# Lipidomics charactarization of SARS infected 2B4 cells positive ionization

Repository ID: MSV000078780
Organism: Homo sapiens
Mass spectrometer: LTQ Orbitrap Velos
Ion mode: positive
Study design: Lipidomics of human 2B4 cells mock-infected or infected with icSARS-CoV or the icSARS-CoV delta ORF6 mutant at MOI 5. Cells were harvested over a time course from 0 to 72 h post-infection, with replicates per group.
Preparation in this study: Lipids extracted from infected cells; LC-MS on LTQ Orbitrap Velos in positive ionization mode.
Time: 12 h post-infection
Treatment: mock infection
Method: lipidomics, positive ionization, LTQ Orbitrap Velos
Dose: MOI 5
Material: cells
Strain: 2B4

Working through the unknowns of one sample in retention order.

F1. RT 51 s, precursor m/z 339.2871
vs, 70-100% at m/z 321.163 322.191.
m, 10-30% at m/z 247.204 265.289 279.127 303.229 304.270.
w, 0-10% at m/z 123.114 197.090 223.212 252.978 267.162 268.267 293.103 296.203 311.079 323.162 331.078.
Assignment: Ion formula C21H39O3+; adduct and structure open. This scan alone may not settle the call. Much of the strong signal is not assigned to this ion.

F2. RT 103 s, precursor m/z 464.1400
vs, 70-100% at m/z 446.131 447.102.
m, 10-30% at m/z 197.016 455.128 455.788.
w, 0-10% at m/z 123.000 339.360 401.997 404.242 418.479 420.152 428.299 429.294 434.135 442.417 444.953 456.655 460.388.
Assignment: Neutral losses: H2O to 446.131. No formula scored well. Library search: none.

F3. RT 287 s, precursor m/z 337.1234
vs, 70-100% at m/z 319.113 [C15H20NaO6+].
m, 10-30% at m/z 291.166 307.125 309.103 318.286 320.137.
w, 0-10% at m/z 167.092 195.091 210.109 221.150 261.053 263.197 265.110 275.264 277.229 295.152 301.234 327.283.
Assignment: Best ion formula, uncertain: C15H22NaO7+. Confidence 0.53.

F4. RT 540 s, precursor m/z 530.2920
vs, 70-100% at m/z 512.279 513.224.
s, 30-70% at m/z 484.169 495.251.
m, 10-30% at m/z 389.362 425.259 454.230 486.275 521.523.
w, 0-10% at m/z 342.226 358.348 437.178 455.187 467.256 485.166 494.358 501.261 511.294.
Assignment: Best ion formula, uncertain: C26H44NO10+.

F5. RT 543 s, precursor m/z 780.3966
vs, 70-100% at m/z 187.095 [C9H15O4+].
s, 30-70% at m/z 245.136 [C12H21O5+] 373.182 [C18H29O8+].
m, 10-30% at m/z 111.043 [C6H7O2+] 169.084 [C9H13O3+] 227.126 [C12H19O4+] 431.224 [C21H35O9+] 559.271 [C27H43O12+].
w, 0-10% at m/z 129.054 413.212.
Assignment: Likely formula C36H58O17 ([M+NH4]+, ion C36H62NO17+). Confidence 0.75.

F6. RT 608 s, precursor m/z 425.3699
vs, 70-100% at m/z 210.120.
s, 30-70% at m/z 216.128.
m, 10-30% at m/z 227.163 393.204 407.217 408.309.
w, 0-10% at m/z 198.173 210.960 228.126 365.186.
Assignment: Best ion formula, uncertain: C25H49N2O3+. This scan alone may not settle the call. Much of the strong signal is not assigned to this ion.

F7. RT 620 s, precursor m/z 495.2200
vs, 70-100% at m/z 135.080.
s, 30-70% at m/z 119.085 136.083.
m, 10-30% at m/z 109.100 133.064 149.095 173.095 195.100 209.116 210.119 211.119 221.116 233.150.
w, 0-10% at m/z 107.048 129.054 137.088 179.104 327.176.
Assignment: Fragments with one fitting formula: 149.095 C10H13O+, 135.080 C9H11O+, 129.054 C6H9O3+, 119.085 C9H11+, 109.100 C8H13+, 107.048 C7H7O+. Formula candidates: C26H31N4O6+ (score 0.13, explains 93%). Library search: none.

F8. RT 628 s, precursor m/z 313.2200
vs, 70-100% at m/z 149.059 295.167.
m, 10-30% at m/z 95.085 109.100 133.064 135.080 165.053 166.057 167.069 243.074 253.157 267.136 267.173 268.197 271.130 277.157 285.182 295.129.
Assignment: Fragments with one fitting formula: 109.100 C8H13+, 95.085 C7H11+. No formula scored well. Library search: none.

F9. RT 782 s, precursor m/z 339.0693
vs, 70-100% at m/z 156.043 [C10H6NO+].
m, 10-30% at m/z 128.048 [C9H6N+] 339.070 [C16H11N4O5+ precursor].
w, 0-10% at m/z 146.059 174.054 [C10H8NO2+].
Assignment: Tentatively 1-[(2,4-dinitrophenyl)diazenyl]naphthalen-2-ol, O=[N+]([O-])c1ccc(N=Nc2c(O)ccc3ccccc23)c([N+](=O)[O-])c1 (C16H10N4O5, [M+H]+). Confidence 0.63.
Ranked candidates for C16H10N4O5 [M+H]+: 1-[(2,4-dinitrophenyl)diazenyl]naphthalen-2-ol, O=[N+]([O-])c1ccc(N=Nc2c(O)ccc3ccccc23)c([N+](=O)[O-])c1 (0.63); 2-[(2,4-dinitrophenyl)diazenyl]naphthalen-1-ol, O=[N+]([O-])c1ccc(N=Nc2ccc3ccccc3c2O)c([N+](=O)[O-])c1 (0.04); 1-[(2,6-dinitrophenyl)diazenyl]naphthalen-2-ol, O=[N+]([O-])c1cccc([N+](=O)[O-])c1N=Nc1c(O)ccc2ccccc12 (0.04); not listed (0.29)

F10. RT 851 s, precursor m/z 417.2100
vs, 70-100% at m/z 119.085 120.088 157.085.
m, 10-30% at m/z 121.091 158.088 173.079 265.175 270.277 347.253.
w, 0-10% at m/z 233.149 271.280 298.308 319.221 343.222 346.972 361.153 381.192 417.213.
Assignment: Fragments with one fitting formula: 157.085 C8H13O3+, 119.085 C9H11+. No formula scored well. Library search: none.

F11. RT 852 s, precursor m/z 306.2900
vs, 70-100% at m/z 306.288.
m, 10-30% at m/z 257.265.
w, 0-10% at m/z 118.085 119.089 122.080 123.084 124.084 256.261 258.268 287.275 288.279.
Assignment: Neutral losses: H2O to 288.279. No formula scored well. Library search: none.

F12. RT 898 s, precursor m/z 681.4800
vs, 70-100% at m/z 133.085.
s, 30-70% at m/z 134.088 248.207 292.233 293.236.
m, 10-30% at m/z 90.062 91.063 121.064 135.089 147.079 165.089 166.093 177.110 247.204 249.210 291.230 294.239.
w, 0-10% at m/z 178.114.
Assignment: Fragments with one fitting formula: 133.085 C6H13O3+, 121.064 C8H9O+. Possible markers: 133.085 (polyethylene glycol unit). No formula scored well. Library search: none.

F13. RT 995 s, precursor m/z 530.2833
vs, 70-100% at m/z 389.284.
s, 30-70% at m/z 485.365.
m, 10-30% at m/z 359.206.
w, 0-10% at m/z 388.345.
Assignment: Ion formula C26H45NO8P+; adduct and structure open. This scan alone may not settle the call.

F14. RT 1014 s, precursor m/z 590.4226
vs, 70-100% at m/z 133.085 247.204 [C17H27O+].
s, 30-70% at m/z 121.064 [C8H9O+] 165.089 [C10H13O2+] 291.229 [C19H31O2+].
m, 10-30% at m/z 147.079 [C10H11O+] 149.095 [C10H13O+] 177.110.
w, 0-10% at m/z 93.069 119.048 131.069 [C6H11O3+] 135.079 [C9H11O+] 163.110 [C11H15O+] 191.104 209.115 [C12H17O3+] 273.219.
Assignment: [M+NH4]+ of C31H56O9; a weak lead is CCCCCCCCCc1ccc(OCCOCCOCCOCCOCCOCCOCCOCCO)cc1 or something close to it. Confidence 0.52.
Ranked candidates for C31H56O9 [M+NH4]+: CCCCCCCCCc1ccc(OCCOCCOCCOCCOCCOCCOCCOCCO)cc1 (0.16); CCCCCCC(C)(C)c1ccc(OCCOCCOCCOCCOCCOCCOCCOCCO)cc1 (0.06); CCC(C)CCC(CC)c1ccc(OCCOCCOCCOCCOCCOCCOCCOCCO)cc1 (0.04); CCCCC(CCCC)c1ccc(OCCOCCOCCOCCOCCOCCOCCOCCO)cc1 (0.04); CCCCCC(C)(CC)c1ccc(OCCOCCOCCOCCOCCOCCOCCOCCO)cc1 (0.03); not listed (0.67)

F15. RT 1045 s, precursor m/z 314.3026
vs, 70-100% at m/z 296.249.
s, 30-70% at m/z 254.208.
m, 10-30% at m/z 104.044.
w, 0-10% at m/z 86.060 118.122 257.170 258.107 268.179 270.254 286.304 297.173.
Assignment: Best ion formula, uncertain: C19H40NO2+.

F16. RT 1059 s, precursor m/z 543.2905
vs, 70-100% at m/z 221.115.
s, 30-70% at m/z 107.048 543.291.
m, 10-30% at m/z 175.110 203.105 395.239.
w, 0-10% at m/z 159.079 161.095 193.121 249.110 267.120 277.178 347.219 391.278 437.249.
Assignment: Formula candidates: C31H43O8+ (score 0.85, explains 97%). Under C31H43O8+: fragments: 437.249 C24H37O7+, 395.239 C22H35O6+, 347.219 C21H31O4+, 267.120 C14H19O5+, 249.110 C14H17O4+, 221.115 C13H17O3+, 203.105 C13H15O2+, 193.121 C12H17O2+, 175.110 C12H15O+, 161.095 C11H13O+, 159.079 C11H11O+, 107.048 C7H7O+. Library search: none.

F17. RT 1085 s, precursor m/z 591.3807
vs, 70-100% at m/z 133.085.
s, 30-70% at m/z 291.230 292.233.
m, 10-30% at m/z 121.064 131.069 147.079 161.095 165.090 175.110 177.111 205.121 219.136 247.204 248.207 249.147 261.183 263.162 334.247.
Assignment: Fragments with one fitting formula: 133.085 C6H13O3+, 131.069 C6H11O3+, 121.064 C8H9O+. Possible markers: 133.085 (polyethylene glycol unit). Formula candidates: C29H55N2O10+ (score 0.38, explains 96%). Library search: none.

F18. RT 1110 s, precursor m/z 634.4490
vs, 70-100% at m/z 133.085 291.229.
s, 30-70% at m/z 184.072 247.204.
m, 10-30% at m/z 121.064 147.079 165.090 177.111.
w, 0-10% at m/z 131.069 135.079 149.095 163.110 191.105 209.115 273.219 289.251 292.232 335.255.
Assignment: Fragments with one fitting formula: 163.110 C11H15O+, 133.085 C6H13O3+, 131.069 C6H11O3+, 121.064 C8H9O+. Possible markers: 133.085 (polyethylene glycol unit). No formula scored well. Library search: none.

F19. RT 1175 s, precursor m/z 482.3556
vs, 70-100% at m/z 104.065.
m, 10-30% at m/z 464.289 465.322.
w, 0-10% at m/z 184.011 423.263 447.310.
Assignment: Ion formula C24H53NO6P+; adduct and structure open. This scan alone may not settle the call. Much of the strong signal is not assigned to this ion.

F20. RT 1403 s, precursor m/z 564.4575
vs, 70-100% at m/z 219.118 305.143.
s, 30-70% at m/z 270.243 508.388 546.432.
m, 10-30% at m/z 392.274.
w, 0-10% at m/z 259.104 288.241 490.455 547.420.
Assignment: Best ion formula, uncertain: C34H62NO5+. This ion alone may not settle the call.

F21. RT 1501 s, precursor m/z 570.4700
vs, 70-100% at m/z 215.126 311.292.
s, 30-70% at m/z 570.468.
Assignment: Formula candidates: C33H64NO6+ (score 0.32, explains 91%). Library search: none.

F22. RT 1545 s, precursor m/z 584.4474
vs, 70-100% at m/z 297.168 [C16H25O5+].
s, 30-70% at m/z 584.447 [C33H62NO7+ precursor].
m, 10-30% at m/z 115.075 [C6H11O2+] 197.079 [C10H13O4+] 241.105 [C12H17O5+].
w, 0-10% at m/z 155.105 [C9H15O2+] 169.085 [C9H13O3+] 181.084 [C10H13O3+] 183.100 [C10H15O3+] 213.111 [C11H17O4+] 284.292 [C18H38NO+] 298.308 [C19H40NO+] 332.314 [C19H42NO3+].
Assignment: Best ion formula, uncertain: C33H62NO7+. Confidence 0.89.

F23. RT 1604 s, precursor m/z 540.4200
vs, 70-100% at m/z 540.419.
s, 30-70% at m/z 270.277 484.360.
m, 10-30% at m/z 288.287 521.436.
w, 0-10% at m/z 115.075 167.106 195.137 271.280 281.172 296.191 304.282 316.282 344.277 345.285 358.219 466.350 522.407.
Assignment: Neutral losses: C4H8 to 484.360. Formula candidates: C31H58NO6+ (score 0.89, explains 78%). The first would be C31H57NO6 as [M+H]+. Under C31H58NO6+: assigned ions: 484.360 C27H50NO6+, 466.350 C27H48NO5+, 358.219 C18H32NO6+, 344.277 C19H38NO4+, 304.282 C17H38NO3+, 288.287 C17H38NO2+, 281.172 C16H25O4+, 270.277 C17H36NO+, 195.137 C12H19O2+, 167.106 C10H15O2+, 115.075 C6H11O2+. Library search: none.

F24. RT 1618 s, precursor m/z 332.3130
vs, 70-100% at m/z 332.313 [C19H42NO3+ precursor].
m, 10-30% at m/z 122.080 [C4H12NO3+] 284.292 [C18H38NO+].
w, 0-10% at m/z 118.085 [C5H12NO2+] 314.303 [C19H40NO2+].
Assignment: Best ion formula, uncertain: C19H42NO3+. Confidence 0.62.

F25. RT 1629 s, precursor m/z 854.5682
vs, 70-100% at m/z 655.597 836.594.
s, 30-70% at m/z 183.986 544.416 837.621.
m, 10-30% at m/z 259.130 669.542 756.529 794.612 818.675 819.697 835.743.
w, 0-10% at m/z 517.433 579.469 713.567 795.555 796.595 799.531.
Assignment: Best ion formula, uncertain: C43H85NO13P+.
